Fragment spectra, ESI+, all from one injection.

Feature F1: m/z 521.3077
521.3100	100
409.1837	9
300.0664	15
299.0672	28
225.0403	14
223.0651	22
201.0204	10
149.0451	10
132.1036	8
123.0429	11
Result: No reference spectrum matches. No confident formula. Low-mass fragments fit 149.0451 C5H9O5+. RT = 9.7 min

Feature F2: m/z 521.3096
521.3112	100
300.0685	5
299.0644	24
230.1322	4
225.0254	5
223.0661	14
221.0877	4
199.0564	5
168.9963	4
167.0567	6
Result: Likely siloxane background ion. This scan alone may not settle the call. RT = 9.7 min

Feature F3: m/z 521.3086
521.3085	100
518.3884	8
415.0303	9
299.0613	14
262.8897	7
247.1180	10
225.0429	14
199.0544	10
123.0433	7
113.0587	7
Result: Likely siloxane background ion. This scan alone may not settle the call. RT = 9.7 min

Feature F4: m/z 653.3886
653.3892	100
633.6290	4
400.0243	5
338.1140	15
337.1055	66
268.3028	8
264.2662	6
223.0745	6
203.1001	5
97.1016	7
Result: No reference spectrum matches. No confident formula. Low-mass fragments fit 97.1016 C7H13+. RT = 9.7 min

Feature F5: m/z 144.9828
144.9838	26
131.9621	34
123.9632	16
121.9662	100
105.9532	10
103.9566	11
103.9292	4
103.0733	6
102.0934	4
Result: Likely inorganic or metal-containing ion. RT = 9.7 min

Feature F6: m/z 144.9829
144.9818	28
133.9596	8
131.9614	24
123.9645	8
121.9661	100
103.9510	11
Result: Likely inorganic or metal-containing ion. RT = 9.8 min

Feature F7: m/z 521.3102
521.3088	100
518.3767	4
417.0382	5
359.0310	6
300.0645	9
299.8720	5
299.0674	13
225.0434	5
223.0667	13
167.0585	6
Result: Likely siloxane background ion. This scan alone may not settle the call. RT = 9.8 min

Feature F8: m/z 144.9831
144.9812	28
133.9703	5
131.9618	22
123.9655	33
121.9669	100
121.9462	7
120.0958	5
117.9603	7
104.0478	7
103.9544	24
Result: Likely inorganic or metal-containing ion. RT = 9.8 min

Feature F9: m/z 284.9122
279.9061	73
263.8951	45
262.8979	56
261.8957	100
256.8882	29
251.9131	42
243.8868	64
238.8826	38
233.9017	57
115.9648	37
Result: Likely inorganic or metal-containing ion. This scan alone may not settle the call. RT = 9.8 min

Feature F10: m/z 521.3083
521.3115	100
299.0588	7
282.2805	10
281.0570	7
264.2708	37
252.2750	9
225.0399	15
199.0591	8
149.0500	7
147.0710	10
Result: Likely siloxane background ion. This scan alone may not settle the call. RT = 9.8 min

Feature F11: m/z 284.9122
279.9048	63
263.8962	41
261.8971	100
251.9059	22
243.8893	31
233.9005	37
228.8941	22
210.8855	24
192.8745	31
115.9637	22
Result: Likely inorganic or metal-containing ion. RT = 9.8 min

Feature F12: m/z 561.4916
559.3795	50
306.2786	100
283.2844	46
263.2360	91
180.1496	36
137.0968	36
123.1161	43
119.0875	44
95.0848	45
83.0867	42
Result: Best ion formula, uncertain: C36H65O4+. This scan alone may not settle the call. Much of the strong signal is not assigned to this ion. RT = 9.8 min

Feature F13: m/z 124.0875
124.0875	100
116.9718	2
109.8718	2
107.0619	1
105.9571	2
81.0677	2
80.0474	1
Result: Likely formula C6H9N3 ([M+H]+, ion C6H10N3+). RT = 9.8 min

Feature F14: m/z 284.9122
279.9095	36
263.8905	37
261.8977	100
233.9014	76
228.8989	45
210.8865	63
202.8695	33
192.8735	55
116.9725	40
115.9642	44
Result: Likely inorganic or metal-containing ion. RT = 9.8 min

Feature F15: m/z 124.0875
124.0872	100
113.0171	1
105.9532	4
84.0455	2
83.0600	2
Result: Best ion formula, uncertain: C6H10N3+. RT = 9.9 min

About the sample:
Organism or sample type: Homo sapiens
Acquired on: maXis
Sample: recent antibiotic use: <1 month; material: stool; extract: ethanol extraction
Project: CMI - UVA Fecal Metabolomics 10.11.2018
Repository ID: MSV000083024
